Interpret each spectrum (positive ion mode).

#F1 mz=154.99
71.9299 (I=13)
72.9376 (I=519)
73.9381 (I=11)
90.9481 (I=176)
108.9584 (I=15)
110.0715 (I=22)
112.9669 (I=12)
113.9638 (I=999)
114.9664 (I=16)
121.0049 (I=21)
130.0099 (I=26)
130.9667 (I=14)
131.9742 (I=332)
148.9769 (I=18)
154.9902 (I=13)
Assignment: Likely inorganic or metal-containing ion. tR 4.3 min.

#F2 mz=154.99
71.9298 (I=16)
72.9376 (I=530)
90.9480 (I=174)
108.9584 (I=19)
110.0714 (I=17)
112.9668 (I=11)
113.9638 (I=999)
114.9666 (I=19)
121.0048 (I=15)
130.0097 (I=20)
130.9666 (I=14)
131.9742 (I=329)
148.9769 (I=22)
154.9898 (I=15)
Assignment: Likely inorganic or metal-containing ion. tR 4.2 min.

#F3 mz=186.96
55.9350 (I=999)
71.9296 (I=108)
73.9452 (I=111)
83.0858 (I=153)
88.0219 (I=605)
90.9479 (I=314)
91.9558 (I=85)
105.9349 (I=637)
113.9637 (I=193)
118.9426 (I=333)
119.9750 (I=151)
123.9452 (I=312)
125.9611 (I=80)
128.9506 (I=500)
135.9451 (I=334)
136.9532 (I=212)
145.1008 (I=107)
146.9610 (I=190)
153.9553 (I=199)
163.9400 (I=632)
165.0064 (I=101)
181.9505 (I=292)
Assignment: Likely inorganic or metal-containing ion. tR 4.2 min.

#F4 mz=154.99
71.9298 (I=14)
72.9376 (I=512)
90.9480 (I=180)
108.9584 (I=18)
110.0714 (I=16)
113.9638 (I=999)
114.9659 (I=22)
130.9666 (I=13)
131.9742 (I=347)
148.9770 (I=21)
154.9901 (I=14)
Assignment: Likely inorganic or metal-containing ion. tR 4.3 min.

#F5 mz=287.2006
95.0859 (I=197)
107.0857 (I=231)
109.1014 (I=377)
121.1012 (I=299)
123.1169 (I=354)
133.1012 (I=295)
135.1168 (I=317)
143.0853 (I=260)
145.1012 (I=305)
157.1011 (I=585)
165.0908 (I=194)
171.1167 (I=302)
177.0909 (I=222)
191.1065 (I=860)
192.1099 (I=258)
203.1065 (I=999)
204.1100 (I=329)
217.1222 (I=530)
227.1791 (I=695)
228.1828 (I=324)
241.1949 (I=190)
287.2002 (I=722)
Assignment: By mass alone: 171.1167 C13H15+, 157.1011 C12H13+, 145.1012 C11H13+, 143.0853 C11H11+, 123.1169 C9H15+, 109.1014 C8H13+, 107.0857 C8H11+, 95.0859 C7H11+. No confident formula. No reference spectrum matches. tR 4.2 min.

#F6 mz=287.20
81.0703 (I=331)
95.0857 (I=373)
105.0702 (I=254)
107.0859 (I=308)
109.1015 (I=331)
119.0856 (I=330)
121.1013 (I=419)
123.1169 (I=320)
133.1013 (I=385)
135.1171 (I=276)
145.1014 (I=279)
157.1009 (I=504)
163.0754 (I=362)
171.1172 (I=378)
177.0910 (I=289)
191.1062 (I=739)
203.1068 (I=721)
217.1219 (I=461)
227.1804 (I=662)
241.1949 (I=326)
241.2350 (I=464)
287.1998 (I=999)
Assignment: By mass alone: 171.1172 C13H15+, 157.1009 C12H13+, 145.1014 C11H13+, 123.1169 C9H15+, 119.0856 C9H11+, 109.1015 C8H13+, 107.0859 C8H11+, 105.0702 C8H9+, 95.0857 C7H11+, 81.0703 C6H9+. No confident formula. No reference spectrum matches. tR 4.3 min.

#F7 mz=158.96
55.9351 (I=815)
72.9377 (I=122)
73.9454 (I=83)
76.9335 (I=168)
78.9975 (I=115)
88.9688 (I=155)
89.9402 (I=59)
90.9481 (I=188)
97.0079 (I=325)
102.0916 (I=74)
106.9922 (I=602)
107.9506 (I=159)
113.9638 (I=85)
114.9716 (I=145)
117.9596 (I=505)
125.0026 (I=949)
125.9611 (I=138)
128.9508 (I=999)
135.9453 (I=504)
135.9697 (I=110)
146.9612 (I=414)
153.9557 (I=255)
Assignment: Likely inorganic or metal-containing ion. tR 4.2 min.

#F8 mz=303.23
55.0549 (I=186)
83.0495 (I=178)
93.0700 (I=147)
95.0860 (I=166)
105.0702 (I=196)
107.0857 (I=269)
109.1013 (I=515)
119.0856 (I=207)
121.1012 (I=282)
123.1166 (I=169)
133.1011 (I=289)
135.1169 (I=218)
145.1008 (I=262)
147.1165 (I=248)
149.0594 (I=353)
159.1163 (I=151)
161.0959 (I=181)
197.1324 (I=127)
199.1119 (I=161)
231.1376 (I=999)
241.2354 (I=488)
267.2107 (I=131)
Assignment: By mass alone: 147.1165 C11H15+, 145.1008 C11H13+, 123.1166 C9H15+, 119.0856 C9H11+, 109.1013 C8H13+, 107.0857 C8H11+, 95.0860 C7H11+, 93.0700 C7H9+, 83.0495 C5H7O+. No confident formula. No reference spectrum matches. tR 4.3 min.

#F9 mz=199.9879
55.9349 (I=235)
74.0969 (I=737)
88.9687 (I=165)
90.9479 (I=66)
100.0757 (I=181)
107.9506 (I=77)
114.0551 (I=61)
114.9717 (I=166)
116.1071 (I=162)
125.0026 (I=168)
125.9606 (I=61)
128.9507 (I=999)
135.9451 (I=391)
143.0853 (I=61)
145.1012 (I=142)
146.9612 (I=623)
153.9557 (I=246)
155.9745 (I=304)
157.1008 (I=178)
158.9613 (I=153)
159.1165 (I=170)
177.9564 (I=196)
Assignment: Probably not a sample metabolite as such: iron adduct ion, FeC5H8N2O3+. tR 4.2 min.

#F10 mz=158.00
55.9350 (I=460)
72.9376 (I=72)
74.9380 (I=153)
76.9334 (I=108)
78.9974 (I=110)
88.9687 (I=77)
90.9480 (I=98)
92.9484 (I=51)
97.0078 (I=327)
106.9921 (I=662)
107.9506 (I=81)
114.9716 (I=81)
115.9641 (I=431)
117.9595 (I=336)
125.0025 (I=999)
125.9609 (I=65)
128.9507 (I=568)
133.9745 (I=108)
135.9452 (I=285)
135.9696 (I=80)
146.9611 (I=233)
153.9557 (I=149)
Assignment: Likely inorganic or metal-containing ion. tR 4.3 min.

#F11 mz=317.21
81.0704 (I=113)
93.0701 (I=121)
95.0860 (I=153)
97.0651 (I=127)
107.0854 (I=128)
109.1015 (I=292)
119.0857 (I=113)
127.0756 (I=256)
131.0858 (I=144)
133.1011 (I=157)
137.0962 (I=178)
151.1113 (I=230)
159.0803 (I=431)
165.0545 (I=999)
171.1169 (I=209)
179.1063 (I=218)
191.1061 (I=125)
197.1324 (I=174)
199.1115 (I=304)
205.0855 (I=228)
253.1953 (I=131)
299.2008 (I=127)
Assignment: By mass alone: 171.1169 C13H15+, 137.0962 C9H13O+, 131.0858 C10H11+, 127.0756 C7H11O2+, 119.0857 C9H11+, 109.1015 C8H13+, 107.0854 C8H11+, 97.0651 C6H9O+, 95.0860 C7H11+, 93.0701 C7H9+, 81.0704 C6H9+. No confident formula. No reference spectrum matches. tR 4.3 min.

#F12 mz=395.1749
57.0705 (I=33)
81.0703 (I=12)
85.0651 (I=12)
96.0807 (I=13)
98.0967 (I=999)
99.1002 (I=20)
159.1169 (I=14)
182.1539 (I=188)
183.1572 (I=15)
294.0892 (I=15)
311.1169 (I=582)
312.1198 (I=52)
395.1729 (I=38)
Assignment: By mass alone: 98.0967 C6H12N+. No confident formula. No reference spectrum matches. tR 4.3 min.

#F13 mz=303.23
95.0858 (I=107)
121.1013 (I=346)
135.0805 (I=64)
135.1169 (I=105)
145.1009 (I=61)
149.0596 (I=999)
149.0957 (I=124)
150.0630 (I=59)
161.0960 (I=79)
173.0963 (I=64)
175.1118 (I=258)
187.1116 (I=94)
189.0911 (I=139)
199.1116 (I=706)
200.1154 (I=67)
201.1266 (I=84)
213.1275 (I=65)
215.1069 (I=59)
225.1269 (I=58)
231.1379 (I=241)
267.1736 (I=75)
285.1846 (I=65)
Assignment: By mass alone: 145.1009 C11H13+, 135.0805 C9H11O+, 95.0858 C7H11+. No confident formula. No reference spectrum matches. tR 4.3 min.

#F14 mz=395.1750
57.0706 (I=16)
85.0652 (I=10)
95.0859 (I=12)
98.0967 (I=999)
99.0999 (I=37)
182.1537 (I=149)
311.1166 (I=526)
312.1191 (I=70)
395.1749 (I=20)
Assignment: By mass alone: 98.0967 C6H12N+. No confident formula. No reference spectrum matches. tR 4.2 min.

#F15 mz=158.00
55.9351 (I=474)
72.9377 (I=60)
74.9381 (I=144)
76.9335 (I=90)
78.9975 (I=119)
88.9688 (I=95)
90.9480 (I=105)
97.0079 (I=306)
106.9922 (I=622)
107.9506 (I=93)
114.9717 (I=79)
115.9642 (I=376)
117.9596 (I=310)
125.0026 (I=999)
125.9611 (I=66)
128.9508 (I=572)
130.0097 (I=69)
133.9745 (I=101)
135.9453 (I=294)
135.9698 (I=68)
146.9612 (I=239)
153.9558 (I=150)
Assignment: Likely inorganic or metal-containing ion. tR 4.2 min.

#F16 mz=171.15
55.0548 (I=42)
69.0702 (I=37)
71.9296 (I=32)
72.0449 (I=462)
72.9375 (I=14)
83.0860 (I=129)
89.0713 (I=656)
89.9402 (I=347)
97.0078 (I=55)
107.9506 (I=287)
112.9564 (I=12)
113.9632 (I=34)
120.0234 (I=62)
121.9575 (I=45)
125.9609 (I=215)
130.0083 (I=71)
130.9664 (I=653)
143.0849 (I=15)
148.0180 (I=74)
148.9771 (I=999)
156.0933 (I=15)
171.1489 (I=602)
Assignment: By mass alone: 89.0713 C3H9N2O+, 83.0860 C6H11+, 72.0449 C3H6NO+. No confident formula. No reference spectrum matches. tR 4.2 min.

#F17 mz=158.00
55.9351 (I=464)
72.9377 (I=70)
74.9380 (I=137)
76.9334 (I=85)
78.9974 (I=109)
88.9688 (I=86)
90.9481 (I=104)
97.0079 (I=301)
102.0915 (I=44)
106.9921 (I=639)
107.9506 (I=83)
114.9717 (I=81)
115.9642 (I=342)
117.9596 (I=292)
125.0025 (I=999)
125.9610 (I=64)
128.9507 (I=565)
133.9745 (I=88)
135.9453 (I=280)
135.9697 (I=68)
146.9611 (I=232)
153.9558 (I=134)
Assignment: Likely inorganic or metal-containing ion. tR 4.3 min.

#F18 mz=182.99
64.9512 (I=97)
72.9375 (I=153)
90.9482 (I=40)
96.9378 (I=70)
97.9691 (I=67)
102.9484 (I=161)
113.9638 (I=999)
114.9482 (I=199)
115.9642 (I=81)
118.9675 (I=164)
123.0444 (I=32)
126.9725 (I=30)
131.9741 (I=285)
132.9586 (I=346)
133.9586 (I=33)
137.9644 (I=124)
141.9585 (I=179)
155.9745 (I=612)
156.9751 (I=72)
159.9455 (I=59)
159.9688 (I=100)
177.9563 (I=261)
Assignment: Likely inorganic or metal-containing ion. tR 4.2 min.

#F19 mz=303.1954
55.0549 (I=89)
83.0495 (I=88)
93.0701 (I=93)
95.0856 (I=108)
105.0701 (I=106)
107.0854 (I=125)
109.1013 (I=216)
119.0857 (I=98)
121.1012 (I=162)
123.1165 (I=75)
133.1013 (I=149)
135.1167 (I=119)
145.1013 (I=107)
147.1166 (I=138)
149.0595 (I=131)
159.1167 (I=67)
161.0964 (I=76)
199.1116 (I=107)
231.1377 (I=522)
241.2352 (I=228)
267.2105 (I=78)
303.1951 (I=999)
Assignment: By mass alone: 159.1167 C12H15+, 147.1166 C11H15+, 145.1013 C11H13+, 123.1165 C9H15+, 119.0857 C9H11+, 109.1013 C8H13+, 107.0854 C8H11+, 105.0701 C8H9+, 95.0856 C7H11+, 93.0701 C7H9+, 83.0495 C5H7O+. No confident formula. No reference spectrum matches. tR 4.3 min.

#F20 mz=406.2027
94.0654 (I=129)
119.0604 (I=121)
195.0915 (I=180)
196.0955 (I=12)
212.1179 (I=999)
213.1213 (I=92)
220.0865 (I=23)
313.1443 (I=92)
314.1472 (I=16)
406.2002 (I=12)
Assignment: By mass alone: 119.0604 C7H7N2+, 94.0654 C6H8N+. No confident formula. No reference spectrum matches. tR 4.2 min.

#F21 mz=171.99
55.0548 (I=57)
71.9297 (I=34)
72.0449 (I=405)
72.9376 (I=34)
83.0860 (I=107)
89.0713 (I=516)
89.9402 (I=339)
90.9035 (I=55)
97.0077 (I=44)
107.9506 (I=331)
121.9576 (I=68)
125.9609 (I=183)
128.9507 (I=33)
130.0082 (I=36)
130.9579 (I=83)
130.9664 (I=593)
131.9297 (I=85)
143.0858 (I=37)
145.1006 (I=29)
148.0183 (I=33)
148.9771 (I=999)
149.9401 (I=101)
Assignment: Likely inorganic or metal-containing ion. tR 4.3 min.

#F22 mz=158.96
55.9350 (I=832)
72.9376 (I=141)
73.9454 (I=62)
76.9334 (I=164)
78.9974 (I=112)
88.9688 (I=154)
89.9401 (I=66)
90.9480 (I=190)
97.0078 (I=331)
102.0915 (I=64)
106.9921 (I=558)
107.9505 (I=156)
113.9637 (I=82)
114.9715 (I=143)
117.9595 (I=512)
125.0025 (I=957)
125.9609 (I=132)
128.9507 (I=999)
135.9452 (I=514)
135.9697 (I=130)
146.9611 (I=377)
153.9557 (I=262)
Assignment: Likely inorganic or metal-containing ion. tR 4.2 min.

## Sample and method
Organism: Euphorbiaceae
Acquired on: Q-Exactive Plus
Study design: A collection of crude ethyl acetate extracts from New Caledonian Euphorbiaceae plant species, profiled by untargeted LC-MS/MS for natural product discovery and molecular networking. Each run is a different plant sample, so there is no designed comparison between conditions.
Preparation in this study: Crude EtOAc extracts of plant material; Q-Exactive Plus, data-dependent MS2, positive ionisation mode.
Material: plant crude extract
Method: Q-Exactive Plus, ddMS2, positive mode
Setting: New Caledonia
Extract: ethyl acetate
Project: New Caledonian Euphorbiaceae part1
Tags: euphorbiaceae, new-caledonia
Repository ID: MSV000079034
